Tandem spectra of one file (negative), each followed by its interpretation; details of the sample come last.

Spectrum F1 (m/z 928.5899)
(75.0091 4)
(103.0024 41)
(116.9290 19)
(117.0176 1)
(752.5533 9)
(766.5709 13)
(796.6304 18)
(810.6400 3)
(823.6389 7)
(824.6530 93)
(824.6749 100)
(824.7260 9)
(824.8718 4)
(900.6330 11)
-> Tentative composition C47H86F3NO11P-. This ion alone may not settle the call. The spectrum may be mixed. It comes off at 1.8 min. CE 30.

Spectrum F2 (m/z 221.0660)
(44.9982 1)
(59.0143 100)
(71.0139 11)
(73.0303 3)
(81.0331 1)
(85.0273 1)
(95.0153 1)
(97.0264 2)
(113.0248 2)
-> Tentative composition C8H13O7-. (p = 0.61). It comes off at 1.8 min. CE 30.
Fragment ions: 71.0139 = C3H3O2- | 59.0143 = C2H3O2-
Structure candidates for C8H14O7 [M-H]-, most likely first: CC(=O)OCC(O)C1OC(O)C(O)C1O (10%) | CC(=O)OCC1OC(O)C(O)C(O)C1O (10%) | [(2S,3R,5S,6R)-2,3,4,5,6-pentahydroxycyclohexyl] acetate, CC(=O)OC1C(O)C(O)C(O)C(O)C1O (4%) | CC(=O)OC1OC(C(O)CO)C(O)C1O (3%) | other (73%)

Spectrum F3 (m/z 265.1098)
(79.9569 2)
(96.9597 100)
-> C11H21O5S-; most likely C11H22O5S as [M-H]-. No structure assigned. Likely class: Organic sulfuric acids and derivatives. This scan alone may not settle the call. (p = 0.91) The spectrum may be mixed. It comes off at 1.8 min. CE 30.
Fragment ions: 96.9597 = HO4S-
Structure candidates for C11H22O5S [M-H]-, most likely first: 3-oxoundecyl hydrogen sulfate, CCCCCCCCC(=O)CCOS(=O)(=O)O (12%) | other (88%)

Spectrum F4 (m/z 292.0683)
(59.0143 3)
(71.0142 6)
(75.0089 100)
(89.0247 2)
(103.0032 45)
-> Ranked ion formulas (unconfirmed): C10H14NO9- (score 0.55, explains 100%); C9H15N3O6P- (score 0.11, explains 100%); C11H18NO4S2- (score 0.10, explains 100%). The first would be C10H15NO9 as [M-H]-. If C10H14NO9-: main product ions: 103.0032 C3H3O4-, 75.0089 C2H3O3-, 71.0142 C3H3O2-. It comes off at 1.8 min. CE 30.

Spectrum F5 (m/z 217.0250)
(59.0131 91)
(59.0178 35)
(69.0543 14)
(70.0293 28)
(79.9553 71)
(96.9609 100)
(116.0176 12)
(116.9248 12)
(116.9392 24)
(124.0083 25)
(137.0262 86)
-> By mass alone: 70.0293 C3H4NO-, 59.0131 C2H3O2-. The spectrum may be mixed. It comes off at 1.8 min. CE 30.

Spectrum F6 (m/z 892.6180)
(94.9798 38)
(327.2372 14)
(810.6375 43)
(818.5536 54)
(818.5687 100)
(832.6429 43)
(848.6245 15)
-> Tentative composition C48H92ClNO9P-. This ion alone may not settle the call. (p = 0.78). It comes off at 1.8 min. CE 30.
Fragment ions: 848.6245 = C47H92ClNO7P-

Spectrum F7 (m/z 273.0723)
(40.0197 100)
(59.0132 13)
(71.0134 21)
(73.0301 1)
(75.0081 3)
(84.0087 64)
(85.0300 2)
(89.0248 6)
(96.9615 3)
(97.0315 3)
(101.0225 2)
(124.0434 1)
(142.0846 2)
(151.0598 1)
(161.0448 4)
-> Ranked ion formulas (unconfirmed): C10H13N2O7- (score 0.81, explains 87%). If C10H13N2O7-: assigned ions: 89.0248 C3H5O3-, 84.0087 C3H2NO2-, 71.0134 C3H3O2-, 59.0132 C2H3O2-, 40.0197 C2H2N-. It comes off at 1.8 min. CE 30.

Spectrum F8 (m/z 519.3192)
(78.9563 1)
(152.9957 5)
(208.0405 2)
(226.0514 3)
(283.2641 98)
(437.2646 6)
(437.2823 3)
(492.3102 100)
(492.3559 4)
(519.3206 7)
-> Losses from the precursor: HCN to 492.3102. Ranked ion formulas (unconfirmed): C25H48N2O7P- (score 0.14, explains 90%). It comes off at 1.8 min. CE 30.

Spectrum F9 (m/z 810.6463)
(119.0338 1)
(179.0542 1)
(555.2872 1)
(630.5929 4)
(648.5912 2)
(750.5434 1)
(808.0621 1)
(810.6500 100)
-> C47H88NO9-; most likely C47H89NO9 as [M-H]-. No structure assigned. Likely class: Sphingolipids. This scan alone may not settle the call. (p = 0.91). It comes off at 1.8 min. CE 30.
Fragment ions: 810.6500 = C47H88NO9- precursor | 648.5912 = C41H78NO4- | 630.5929 = C45H76N- | 179.0542 = C6H11O6- | 119.0338 = C4H7O4-

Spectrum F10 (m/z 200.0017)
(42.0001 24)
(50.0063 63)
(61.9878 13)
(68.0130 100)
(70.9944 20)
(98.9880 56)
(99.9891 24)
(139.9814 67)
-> Losses from the precursor: C2H4O2 to 139.9814. Ranked ion formulas (unconfirmed): C7H6NO4S- (score 0.75, explains 76%). If C7H6NO4S-: main product ions: 70.9944 C3H3S-, 68.0130 C3H2NO-, 42.0001 CNO-. It comes off at 1.8 min. CE 30.

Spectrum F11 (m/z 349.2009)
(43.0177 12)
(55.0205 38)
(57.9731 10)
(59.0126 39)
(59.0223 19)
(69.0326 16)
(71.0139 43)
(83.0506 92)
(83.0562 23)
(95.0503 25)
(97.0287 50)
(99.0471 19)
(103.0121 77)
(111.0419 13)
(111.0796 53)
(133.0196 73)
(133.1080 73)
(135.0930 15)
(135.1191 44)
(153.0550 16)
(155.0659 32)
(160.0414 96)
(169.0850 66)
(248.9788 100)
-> Tentative composition C20H29O5-. It comes off at 1.8 min. CE 30.

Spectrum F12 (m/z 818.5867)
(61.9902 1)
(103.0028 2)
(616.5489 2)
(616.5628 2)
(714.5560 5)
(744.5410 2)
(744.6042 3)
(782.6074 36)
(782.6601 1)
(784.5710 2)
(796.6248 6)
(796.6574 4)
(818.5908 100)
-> Likely the lipid HexCer 39:2;O3 (C45H85NO9, [M+Cl]-). This ion alone may not settle the call. (p = 0.88). It comes off at 1.8 min. CE 30.
Fragment ions: 818.5908 = C45H85ClNO9- precursor | 782.6074 = C45H84NO9- | 714.5560 = C40H76NO9- | 103.0028 = C3H3O4-

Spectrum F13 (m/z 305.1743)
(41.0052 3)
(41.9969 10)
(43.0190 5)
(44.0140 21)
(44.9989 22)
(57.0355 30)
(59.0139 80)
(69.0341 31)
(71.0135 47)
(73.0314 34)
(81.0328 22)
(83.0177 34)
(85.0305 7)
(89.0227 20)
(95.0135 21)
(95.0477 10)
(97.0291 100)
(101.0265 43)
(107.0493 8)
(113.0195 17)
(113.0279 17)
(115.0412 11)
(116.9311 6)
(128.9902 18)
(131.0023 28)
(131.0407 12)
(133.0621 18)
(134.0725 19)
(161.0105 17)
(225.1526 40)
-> Tentative composition C18H25O4-. (p = 0.81). It comes off at 1.8 min. CE 30.
Fragment ions: 115.0412 = C5H7O3- | 107.0493 = C7H7O- | 97.0291 = C5H5O2- | 95.0135 = C5H3O2- | 89.0227 = C3H5O3- | 85.0305 = C4H5O2- | 81.0328 = C5H5O- | 71.0135 = C3H3O2- | 69.0341 = C4H5O- | 59.0139 = C2H3O2- | 57.0355 = C3H5O- | 44.9989 = CHO2- | 43.0190 = C2H3O-

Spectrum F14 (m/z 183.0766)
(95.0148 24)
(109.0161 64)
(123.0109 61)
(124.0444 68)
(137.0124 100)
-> Tentative composition C8H11N2O3-. (p = 0.52). It comes off at 1.8 min. CE 30.
Fragment ions: 95.0148 = C5H3O2-

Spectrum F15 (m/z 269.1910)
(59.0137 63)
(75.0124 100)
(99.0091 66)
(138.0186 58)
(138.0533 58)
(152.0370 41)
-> Tentative composition C19H25O-. Possibly formed in the source. Much of the strong signal is not assigned to this ion. It comes off at 1.8 min. CE 30.

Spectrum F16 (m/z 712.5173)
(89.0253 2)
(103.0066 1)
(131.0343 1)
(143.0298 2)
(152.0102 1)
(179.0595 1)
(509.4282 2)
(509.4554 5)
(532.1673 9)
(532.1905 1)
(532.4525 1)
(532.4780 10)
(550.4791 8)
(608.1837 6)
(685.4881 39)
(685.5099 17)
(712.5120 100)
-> Losses from the precursor: HCN to 685.5099. Ranked ion formulas (unconfirmed): C43H70NO7- (score 0.11, explains 77%). It comes off at 1.8 min. CE 30.

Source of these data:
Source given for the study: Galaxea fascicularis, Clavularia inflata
MS platform: ABI Sciex 6600 TripleTOF
Study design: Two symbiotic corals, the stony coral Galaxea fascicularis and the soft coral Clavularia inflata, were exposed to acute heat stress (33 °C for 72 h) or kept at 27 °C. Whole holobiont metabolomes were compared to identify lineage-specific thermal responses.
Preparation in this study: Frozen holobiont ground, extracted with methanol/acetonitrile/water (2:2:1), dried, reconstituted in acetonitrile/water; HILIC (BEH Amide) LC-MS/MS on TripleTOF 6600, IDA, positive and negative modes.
Material: whole coral holobiont
Method: HILIC, negative mode
Treatment: control (27 °C)
Time: 72 h
Study: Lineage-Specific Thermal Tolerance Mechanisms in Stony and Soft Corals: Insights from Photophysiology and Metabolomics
